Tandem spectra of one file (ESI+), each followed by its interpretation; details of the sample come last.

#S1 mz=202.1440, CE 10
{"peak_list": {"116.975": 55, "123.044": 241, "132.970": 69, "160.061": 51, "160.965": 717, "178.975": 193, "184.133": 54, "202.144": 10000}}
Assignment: Best ion formula, uncertain: C10H20NO3+. A better scan would help confirm this.

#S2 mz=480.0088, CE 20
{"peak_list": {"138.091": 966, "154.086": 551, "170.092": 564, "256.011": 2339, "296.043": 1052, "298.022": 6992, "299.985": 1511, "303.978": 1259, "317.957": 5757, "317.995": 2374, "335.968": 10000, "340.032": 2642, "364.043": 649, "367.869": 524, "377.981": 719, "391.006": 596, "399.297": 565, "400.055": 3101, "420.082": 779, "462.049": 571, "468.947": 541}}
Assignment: Losses from the precursor: C6H8O6 to 303.978. By mass alone: 170.092 C7H12N3O2+, 154.086 C8H12NO2+, 138.091 C8H12NO+. No formula scored well. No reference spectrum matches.

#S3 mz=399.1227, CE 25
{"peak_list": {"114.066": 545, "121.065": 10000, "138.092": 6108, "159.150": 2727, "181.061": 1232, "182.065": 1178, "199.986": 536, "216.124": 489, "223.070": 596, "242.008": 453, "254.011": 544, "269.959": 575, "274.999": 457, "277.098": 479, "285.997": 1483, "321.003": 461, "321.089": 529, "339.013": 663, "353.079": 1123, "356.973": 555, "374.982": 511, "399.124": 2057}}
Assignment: By mass alone: 159.150 C8H19N2O+, 138.092 C8H12NO+, 121.065 C8H9O+, 114.066 C4H8N3O+. No formula scored well. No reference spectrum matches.

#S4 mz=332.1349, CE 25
{"peak_list": {"108.081": [8584, "C7H10N+"], "116.071": [448, "C5H10NO2+"], "136.076": [1611, "C8H10NO+"], "152.071": [6777, "C8H10NO2+"], "156.066": [666, "C7H10NO3+"], "170.082": [1136, "C8H12NO3+"], "183.088": 632, "186.020": 989, "224.051": 1471, "290.002": 1260, "290.032": 497, "308.901": 1608, "314.067": 403, "314.124": [10000, "C14H20NO7+"], "332.135": [6704, "precursor"]}}
Assignment: Tentatively Pyridoxine + O-Hex, Cc1ncc(COC2OC(CO)C(O)C(O)C2O)c(CO)c1O or a related isomer (C14H21NO8, [M+H]+).
Possible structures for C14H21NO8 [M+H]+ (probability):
Pyridoxine + O-Hex, Cc1ncc(COC2OC(CO)C(O)C(O)C2O)c(CO)c1O: 23%
Cc1ncc(COCC2OC(O)C(O)C(O)C2O)c(CO)c1O: 6%
Cc1ncc(COC2(CO)OC(CO)C(O)C2O)c(CO)c1O: 4%
none of these: 67%

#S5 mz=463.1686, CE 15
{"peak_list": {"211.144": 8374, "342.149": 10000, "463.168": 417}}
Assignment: Candidate ion formulas, none certain: C26H27N2O4S+ (score 0.20, explains 95%). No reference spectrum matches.

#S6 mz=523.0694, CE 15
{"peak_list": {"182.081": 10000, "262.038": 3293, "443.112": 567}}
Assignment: Candidate ion formulas, none certain: C18H23N2O12S2+ (score 0.77, explains 95%). If right, neutral C18H22N2O12S2, [M+H]+. If C18H23N2O12S2+: assigned ions: 443.112 C18H23N2O9S+, 262.038 C9H12NO6S+, 182.081 C9H12NO3+. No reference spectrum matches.

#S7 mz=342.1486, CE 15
{"peak_list": {"132.012": [1050, "C4H6NO2S+"], "211.144": [10000, "C11H19N2O2+"], "342.149": [2939, "precursor"]}}
Assignment: Ion C15H24N3O4S+, likely [M+H]+ of C15H23N3O4S; structure open.
Possible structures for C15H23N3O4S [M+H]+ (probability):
Sulpiride, CCN1CCCC1CNC(=O)c1cc(S(N)(=O)=O)ccc1OC: 26%
Ciclacillin, CC1(C)SC2C(NC(=O)C3(N)CCCCC3)C(=O)N2C1C(=O)O: 3%
none of these: 71%

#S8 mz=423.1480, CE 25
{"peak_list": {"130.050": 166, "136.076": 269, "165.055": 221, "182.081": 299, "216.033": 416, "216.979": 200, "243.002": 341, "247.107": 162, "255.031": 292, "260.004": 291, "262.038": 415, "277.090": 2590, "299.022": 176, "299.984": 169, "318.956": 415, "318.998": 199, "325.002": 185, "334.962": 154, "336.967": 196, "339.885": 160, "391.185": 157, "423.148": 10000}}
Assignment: Best ion formula, uncertain: C15H28NaO12+.

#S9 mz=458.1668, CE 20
{"peak_list": {"121.065": [7261, "C8H9O+"], "138.092": [10000, "C8H12NO+"], "145.050": [3489, "C6H9O4+"], "257.045": 634, "275.055": 516, "321.082": [548, "C12H17O10+"], "342.062": [483, "C17H12NO7+"], "370.093": [577, "C19H16NO7+"], "396.072": 681, "414.083": 1228}}
Assignment: Best ion formula, uncertain: C20H28NO11+.

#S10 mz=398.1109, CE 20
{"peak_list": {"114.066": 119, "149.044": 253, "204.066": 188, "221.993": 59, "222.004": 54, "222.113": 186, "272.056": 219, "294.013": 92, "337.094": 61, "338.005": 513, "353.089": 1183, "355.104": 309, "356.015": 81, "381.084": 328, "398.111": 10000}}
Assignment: Losses from the precursor: NH3 to 381.084, HNCO to 355.104, CH3NO to 353.089. By mass alone: 114.066 C4H8N3O+. No formula scored well. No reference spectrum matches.

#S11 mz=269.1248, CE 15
{"peak_list": {"110.072": [106, "C5H8N3+"], "122.072": [616, "C6H8N3+"], "208.006": 83, "251.114": [73, "C11H15N4O3+"], "269.125": [10000, "precursor"]}}
Assignment: Best ion formula, uncertain: C11H17N4O4+.

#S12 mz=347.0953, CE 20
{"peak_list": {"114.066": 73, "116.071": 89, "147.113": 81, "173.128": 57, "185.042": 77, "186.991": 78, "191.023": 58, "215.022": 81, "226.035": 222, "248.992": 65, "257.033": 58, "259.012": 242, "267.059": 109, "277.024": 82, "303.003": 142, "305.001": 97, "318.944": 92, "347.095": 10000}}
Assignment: Losses from the precursor: C6H10O5 to 185.042. By mass alone: 116.071 C5H10NO2+, 114.066 C4H8N3O+. No formula scored well. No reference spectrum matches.

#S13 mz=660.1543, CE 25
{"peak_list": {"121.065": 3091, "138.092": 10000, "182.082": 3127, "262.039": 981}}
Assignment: By mass alone: 138.092 C8H12NO+, 121.065 C8H9O+. Candidate ion formulas, none certain: C23H35NO19P+ (score 0.31, explains 100%). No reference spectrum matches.

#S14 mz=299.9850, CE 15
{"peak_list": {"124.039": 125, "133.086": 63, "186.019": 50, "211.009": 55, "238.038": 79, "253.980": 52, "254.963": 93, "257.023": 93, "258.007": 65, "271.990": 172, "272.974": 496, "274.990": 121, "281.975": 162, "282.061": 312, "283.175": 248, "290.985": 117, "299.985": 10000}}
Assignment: Losses from the precursor: H2O to 281.975, HCN to 272.974, CO to 271.990, CH3NO to 254.963. No formula scored well. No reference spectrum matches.

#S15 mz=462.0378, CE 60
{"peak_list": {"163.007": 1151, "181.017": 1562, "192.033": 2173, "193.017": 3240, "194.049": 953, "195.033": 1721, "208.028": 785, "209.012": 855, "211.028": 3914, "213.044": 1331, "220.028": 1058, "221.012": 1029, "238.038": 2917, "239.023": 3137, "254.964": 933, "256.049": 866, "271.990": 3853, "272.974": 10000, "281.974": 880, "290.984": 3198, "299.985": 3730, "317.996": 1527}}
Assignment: Losses from the precursor: C6H10O5 to 299.985. Candidate ion formulas, none certain: C20H11F3N3O5S+ (score 0.33, explains 100%). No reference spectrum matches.

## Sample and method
Species named by the depositors: Homo sapiens
Dataset: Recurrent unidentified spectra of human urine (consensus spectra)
